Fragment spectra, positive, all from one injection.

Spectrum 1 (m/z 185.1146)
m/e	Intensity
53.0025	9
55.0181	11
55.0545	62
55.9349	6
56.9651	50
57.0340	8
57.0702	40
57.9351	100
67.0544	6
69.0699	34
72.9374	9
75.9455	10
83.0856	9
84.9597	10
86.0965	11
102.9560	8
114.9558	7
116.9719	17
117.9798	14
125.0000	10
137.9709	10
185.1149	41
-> By mass alone: 57.0702 C4H9+. RT = 11.9 min

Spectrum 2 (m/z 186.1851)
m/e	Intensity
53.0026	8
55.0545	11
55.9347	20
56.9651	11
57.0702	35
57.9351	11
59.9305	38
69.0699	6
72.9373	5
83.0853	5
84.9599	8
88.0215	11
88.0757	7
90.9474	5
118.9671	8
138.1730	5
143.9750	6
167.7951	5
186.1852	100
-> Ion formula C11H24NO+; adduct and structure open. A better scan would help confirm this. RT = 11.9 min

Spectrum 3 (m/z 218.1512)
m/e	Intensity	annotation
50.0155	54	C4H2+•
51.0233	98	C4H3+
52.0266	28
53.0389	77	C4H5+
54.0423	9
55.0545	9	C4H7+
56.9651	43
57.0701	11	C4H9+
77.0387	5	C6H5+
78.0419	8
95.0491	100	C6H7O+
96.0523	41
105.0447	11
141.0003	32
142.9956	11
143.9995	10
160.0225	7
161.0264	12
165.0455	6
218.1520	33	precursor
-> Ion C12H21NNaO+, likely [M+Na]+ of C12H21NO; structure open. This ion alone may not settle the call. (p = 0.70). RT = 11.9 min

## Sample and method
Species: Homo sapiens
Instrument: Q Exactive
Clinical group: first episode psychosis
Material: plasma
Data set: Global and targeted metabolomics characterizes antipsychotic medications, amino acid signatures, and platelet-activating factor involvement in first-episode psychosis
